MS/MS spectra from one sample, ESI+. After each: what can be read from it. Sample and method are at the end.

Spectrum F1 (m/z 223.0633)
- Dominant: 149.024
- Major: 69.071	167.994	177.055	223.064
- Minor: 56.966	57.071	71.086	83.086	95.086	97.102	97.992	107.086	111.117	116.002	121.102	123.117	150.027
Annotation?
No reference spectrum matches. No formula scored well. Small ions: 107.086 C8H11+, 97.102 C7H13+, 95.086 C7H11+, 83.086 C6H11+, 71.086 C5H11+, 69.071 C5H9+, 57.071 C4H9+. Retention 37.4 min.

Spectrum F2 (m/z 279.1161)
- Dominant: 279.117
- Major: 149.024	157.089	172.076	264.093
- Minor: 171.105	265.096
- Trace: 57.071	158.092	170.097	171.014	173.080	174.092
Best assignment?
[M+H]+ of C14H18N2O2S; a weak lead is 5-(dimethylamino)-N,N-dimethylnaphthalene-1-sulfonamide, CN(C)c1cccc2c(S(=O)(=O)N(C)C)cccc12 or something close to it. Estimated probability 0.50. Retention 37.4 min.
Candidates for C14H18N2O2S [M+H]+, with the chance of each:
- 5-(dimethylamino)-N,N-dimethylnaphthalene-1-sulfonamide, CN(C)c1cccc2c(S(=O)(=O)N(C)C)cccc12 (17%)
- 5-(dimethylamino)-N-ethylnaphthalene-1-sulfonamide, CCNS(=O)(=O)c1cccc2c(N(C)C)cccc12 (17%)
- something else (66%)
Fragment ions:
- 57.071 = C4H9+
- 157.089 = C11H11N+•
- 172.076 = C11H10NO+
- 264.093 = C13H16N2O2S+•
- 279.117 = C14H19N2O2S+ precursor

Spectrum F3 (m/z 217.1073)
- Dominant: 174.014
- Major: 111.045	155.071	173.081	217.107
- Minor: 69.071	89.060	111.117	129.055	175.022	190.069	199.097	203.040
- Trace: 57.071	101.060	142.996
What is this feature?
Tentative composition C10H17O5+. The call may need more than this one scan. Retention 37.4 min.

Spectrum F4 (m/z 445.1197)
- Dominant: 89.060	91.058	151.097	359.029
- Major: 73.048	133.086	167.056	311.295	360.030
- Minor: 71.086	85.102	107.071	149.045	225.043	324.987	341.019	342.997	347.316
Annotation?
Tentative composition C23H20F3N2O2S+. This ion alone may not settle the call. Retention 37.4 min.

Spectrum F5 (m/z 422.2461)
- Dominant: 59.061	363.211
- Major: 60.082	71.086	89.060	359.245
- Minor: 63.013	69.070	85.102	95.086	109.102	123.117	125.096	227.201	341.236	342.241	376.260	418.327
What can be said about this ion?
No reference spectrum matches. No formula scored well. Small ions: 123.117 C9H15+, 109.102 C8H13+, 95.086 C7H11+, 89.060 C4H9O2+, 85.102 C6H13+, 71.086 C5H11+, 69.070 C5H9+, 60.082 C3H10N+, 59.061 C2H7N2+. Retention 37.4 min.

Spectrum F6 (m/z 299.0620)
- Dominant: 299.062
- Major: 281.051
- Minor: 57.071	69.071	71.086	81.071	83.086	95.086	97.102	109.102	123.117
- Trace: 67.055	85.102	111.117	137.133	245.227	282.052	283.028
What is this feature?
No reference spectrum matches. No formula scored well. Small ions: 97.102 C7H13+, 95.086 C7H11+, 85.102 C6H13+, 83.086 C6H11+, 81.071 C6H9+, 71.086 C5H11+, 69.071 C5H9+, 67.055 C5H7+, 57.071 C4H9+. Retention 37.4 min.

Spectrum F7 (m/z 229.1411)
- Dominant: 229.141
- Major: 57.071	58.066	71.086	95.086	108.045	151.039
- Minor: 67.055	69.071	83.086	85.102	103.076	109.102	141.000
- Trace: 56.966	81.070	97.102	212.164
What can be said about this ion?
C10H22NaO4+; most likely C10H22O4 as [M+Na]+. No structure assigned. Estimated probability 0.73. Retention 37.4 min.
Fragment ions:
- 57.071 = C4H9+
- 67.055 = C5H7+
- 69.071 = C5H9+
- 71.086 = C5H11+
- 81.070 = C6H9+
- 83.086 = C6H11+
- 85.102 = C6H13+
- 95.086 = C7H11+
- 97.102 = C7H13+
- 103.076 = C5H11O2+
- 109.102 = C8H13+
- 229.141 = C10H22NaO4+ precursor

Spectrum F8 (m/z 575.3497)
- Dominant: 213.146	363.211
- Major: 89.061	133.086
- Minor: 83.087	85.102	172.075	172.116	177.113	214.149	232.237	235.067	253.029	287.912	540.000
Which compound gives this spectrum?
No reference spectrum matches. No formula scored well. Small ions: 89.061 C4H9O2+, 85.102 C6H13+, 83.087 C6H11+. Retention 37.4 min.

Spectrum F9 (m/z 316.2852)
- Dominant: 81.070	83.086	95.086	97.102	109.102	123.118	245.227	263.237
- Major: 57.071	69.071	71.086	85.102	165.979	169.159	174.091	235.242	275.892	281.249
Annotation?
C18H38NO3+; most likely C18H34O3 as [M+NH4]+. No structure assigned. Estimated probability 0.74. Retention 37.4 min.
Candidates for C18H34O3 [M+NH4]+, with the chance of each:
- FA 18:1+1O, CCCCCCCCC1OC1CCCCCCCC(=O)O (30%)
- 10-Oxooctadecanoic acid, CCCCCCCCC(=O)CCCCCCCCC(=O)O (9%)
- something else (61%)
Fragment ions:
- 57.071 = C4H9+
- 69.071 = C5H9+
- 71.086 = C5H11+
- 81.070 = C6H9+
- 83.086 = C6H11+
- 85.102 = C6H13+
- 95.086 = C7H11+
- 97.102 = C7H13+
- 109.102 = C8H13+
- 123.118 = C9H15+
- 169.159 = C11H21O+
- 245.227 = C18H29+
- 281.249 = C18H33O2+

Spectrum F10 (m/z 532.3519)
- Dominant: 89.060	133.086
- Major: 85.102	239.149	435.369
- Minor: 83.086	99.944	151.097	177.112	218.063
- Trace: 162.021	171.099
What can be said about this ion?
[M+NH4]+ of C24H50O9S; a weak lead is CCCCCCCCCCCCCCOCCOCCOCCOCCOCCOS(=O)(=O)O or something close to it. Likely class: Organic sulfuric acids and derivatives. Estimated probability 0.56. Retention 37.4 min.
Candidates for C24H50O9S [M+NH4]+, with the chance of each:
- CCCCCCCCCCCCCCOCCOCCOCCOCCOCCOS(=O)(=O)O (56%)
- something else (44%)
Fragment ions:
- 83.086 = C6H11+
- 85.102 = C6H13+
- 89.060 = C4H9O2+
- 133.086 = C6H13O3+
- 151.097 = C6H15O4+
- 177.112 = C8H17O4+
- 435.369 = C24H51O6+

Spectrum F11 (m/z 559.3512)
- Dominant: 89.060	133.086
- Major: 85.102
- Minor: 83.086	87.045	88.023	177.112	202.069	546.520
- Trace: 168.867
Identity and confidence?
[M+H]+ of C26H54O10S; a weak lead is CCCCCCCCCCCCCCOCCOCCOCCOCCOCCOCCOS(=O)(=O)O or something close to it. Estimated probability 0.50. Retention 37.4 min.
Candidates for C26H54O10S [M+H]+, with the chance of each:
- CCCCCCCCCCCCCCOCCOCCOCCOCCOCCOCCOS(=O)(=O)O (50%)
- something else (50%)
Fragment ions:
- 83.086 = C6H11+
- 85.102 = C6H13+
- 87.045 = C4H7O2+
- 89.060 = C4H9O2+
- 133.086 = C6H13O3+
- 177.112 = C8H17O4+

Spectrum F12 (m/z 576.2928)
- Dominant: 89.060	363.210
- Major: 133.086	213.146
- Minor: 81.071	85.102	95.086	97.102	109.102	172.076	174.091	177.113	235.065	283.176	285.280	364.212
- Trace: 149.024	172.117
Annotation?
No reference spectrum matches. No formula scored well. Small ions: 133.086 C6H13O3+, 97.102 C7H13+, 95.086 C7H11+, 89.060 C4H9O2+, 85.102 C6H13+, 81.071 C6H9+. Retention 37.4 min.

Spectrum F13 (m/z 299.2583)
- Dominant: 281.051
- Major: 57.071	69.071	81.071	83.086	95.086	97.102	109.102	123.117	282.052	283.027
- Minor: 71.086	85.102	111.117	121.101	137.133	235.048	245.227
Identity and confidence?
C18H35O3+; most likely C18H34O3 as [M+H]+. No structure assigned. Likely class: Fatty Acyls. Estimated probability 0.79. Retention 37.5 min.
Candidates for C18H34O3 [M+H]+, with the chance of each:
- 9-Oxooctadecanoic acid, CCCCCCCCCC(=O)CCCCCCCC(=O)O (46%)
- 10-Oxooctadecanoic acid, CCCCCCCCC(=O)CCCCCCCCC(=O)O (5%)
- FA 18:1+1O, CCCCCCCCC1OC1CCCCCCCC(=O)O (4%)
- something else (45%)
Fragment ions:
- 57.071 = C4H9+
- 69.071 = C5H9+
- 71.086 = C5H11+
- 81.071 = C6H9+
- 83.086 = C6H11+
- 85.102 = C6H13+
- 95.086 = C7H11+
- 97.102 = C7H13+
- 109.102 = C8H13+
- 111.117 = C8H15+
- 121.101 = C9H13+
- 123.117 = C9H15+
- 137.133 = C10H17+
- 245.227 = C18H29+

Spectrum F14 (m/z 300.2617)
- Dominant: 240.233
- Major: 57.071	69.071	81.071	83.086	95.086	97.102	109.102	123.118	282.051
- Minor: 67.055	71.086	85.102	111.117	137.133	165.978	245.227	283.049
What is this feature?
C18H35O3+; most likely C18H34O3 as [M+H]+. No structure assigned. Likely class: Fatty Acyls. The selected precursor is its M+1 isotope peak. Estimated probability 0.77. Retention 37.5 min.

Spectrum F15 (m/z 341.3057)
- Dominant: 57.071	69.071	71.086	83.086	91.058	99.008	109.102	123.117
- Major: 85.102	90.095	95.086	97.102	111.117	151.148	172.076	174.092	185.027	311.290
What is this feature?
C21H41O3+; most likely C21H40O3 as [M+H]+. No structure assigned. Estimated probability 0.76. Retention 37.5 min.
Fragment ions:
- 57.071 = C4H9+
- 69.071 = C5H9+
- 71.086 = C5H11+
- 83.086 = C6H11+
- 85.102 = C6H13+
- 95.086 = C7H11+
- 97.102 = C7H13+
- 109.102 = C8H13+
- 111.117 = C8H15+
- 123.117 = C9H15+
- 151.148 = C11H19+

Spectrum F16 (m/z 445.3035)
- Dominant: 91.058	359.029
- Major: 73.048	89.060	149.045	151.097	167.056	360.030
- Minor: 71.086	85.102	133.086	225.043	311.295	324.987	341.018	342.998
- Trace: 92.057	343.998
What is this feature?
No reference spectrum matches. No formula scored well. Small ions: 149.045 C5H9O5+, 133.086 C6H13O3+, 89.060 C4H9O2+, 85.102 C6H13+, 71.086 C5H11+. Retention 37.5 min.

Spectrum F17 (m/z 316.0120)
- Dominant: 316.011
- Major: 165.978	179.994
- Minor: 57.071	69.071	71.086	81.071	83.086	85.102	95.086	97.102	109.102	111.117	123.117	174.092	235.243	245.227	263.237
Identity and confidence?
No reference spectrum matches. No formula scored well. Small ions: 111.117 C8H15+, 109.102 C8H13+, 97.102 C7H13+, 95.086 C7H11+, 85.102 C6H13+, 83.086 C6H11+, 81.071 C6H9+, 71.086 C5H11+, 69.071 C5H9+, 57.071 C4H9+. Retention 37.5 min.

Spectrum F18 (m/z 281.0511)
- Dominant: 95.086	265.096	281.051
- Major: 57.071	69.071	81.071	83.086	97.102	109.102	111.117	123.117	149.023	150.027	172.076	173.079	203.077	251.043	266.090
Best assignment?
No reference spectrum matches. No formula scored well. Small ions: 69.071 C5H9+, 57.071 C4H9+. Retention 37.5 min.

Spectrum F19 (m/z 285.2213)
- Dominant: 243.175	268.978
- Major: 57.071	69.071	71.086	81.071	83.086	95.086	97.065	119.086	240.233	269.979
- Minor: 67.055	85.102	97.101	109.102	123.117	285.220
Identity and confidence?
Tentative composition C20H29O+. Estimated probability 0.69. Retention 37.5 min.
Fragment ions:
- 57.071 = C4H9+
- 67.055 = C5H7+
- 69.071 = C5H9+
- 71.086 = C5H11+
- 81.071 = C6H9+
- 83.086 = C6H11+
- 85.102 = C6H13+
- 95.086 = C7H11+
- 97.065 = C6H9O+
- 97.101 = C7H13+
- 109.102 = C8H13+
- 119.086 = C9H11+
- 123.117 = C9H15+
- 243.175 = C17H23O+
- 285.220 = C20H29O+ precursor

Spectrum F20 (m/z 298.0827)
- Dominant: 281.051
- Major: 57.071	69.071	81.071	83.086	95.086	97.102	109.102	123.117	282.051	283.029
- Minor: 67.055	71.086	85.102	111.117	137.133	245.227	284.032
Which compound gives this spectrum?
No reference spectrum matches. No formula scored well. Small ions: 123.117 C9H15+, 111.117 C8H15+, 109.102 C8H13+, 97.102 C7H13+, 95.086 C7H11+, 85.102 C6H13+, 83.086 C6H11+, 81.071 C6H9+, 71.086 C5H11+, 69.071 C5H9+, 67.055 C5H7+, 57.071 C4H9+. Retention 37.5 min.

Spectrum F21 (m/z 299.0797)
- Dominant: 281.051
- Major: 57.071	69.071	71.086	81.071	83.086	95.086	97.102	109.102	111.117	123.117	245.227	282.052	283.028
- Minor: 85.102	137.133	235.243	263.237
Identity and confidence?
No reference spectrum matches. No formula scored well. Small ions: 123.117 C9H15+, 111.117 C8H15+, 109.102 C8H13+, 97.102 C7H13+, 95.086 C7H11+, 85.102 C6H13+, 83.086 C6H11+, 81.071 C6H9+, 71.086 C5H11+, 69.071 C5H9+, 57.071 C4H9+. Retention 37.5 min.

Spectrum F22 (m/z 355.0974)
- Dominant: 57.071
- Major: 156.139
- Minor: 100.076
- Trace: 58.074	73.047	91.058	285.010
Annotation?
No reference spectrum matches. Formula candidates: C17H21Cl2N2O2+ (score 0.22, explains 70%). Small ions: 100.076 C5H10NO+, 57.071 C4H9+. Retention 37.5 min.

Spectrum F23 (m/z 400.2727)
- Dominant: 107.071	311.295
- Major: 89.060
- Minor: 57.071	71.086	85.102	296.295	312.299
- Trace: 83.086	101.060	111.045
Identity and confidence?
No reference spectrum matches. No formula scored well. Small ions: 107.071 C4H11O3+, 89.060 C4H9O2+, 85.102 C6H13+, 71.086 C5H11+, 57.071 C4H9+. Retention 37.5 min.

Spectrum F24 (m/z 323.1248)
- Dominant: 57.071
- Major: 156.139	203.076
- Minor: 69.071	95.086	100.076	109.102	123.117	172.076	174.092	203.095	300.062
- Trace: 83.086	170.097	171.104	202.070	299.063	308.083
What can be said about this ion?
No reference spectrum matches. No formula scored well. Small ions: 100.076 C5H10NO+, 69.071 C5H9+, 57.071 C4H9+. Retention 37.5 min.

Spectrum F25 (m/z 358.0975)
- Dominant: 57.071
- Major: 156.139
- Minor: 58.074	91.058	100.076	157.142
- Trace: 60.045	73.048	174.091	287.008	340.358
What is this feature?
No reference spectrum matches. Formula candidates: C15H20NO7S+ (score 0.13, explains 69%). Small ions: 100.076 C5H10NO+, 57.071 C4H9+. Retention 37.5 min.

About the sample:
Source given for the study: environmental samples
Material: fracking fluid
Method: amino acid targeted analysis
Study: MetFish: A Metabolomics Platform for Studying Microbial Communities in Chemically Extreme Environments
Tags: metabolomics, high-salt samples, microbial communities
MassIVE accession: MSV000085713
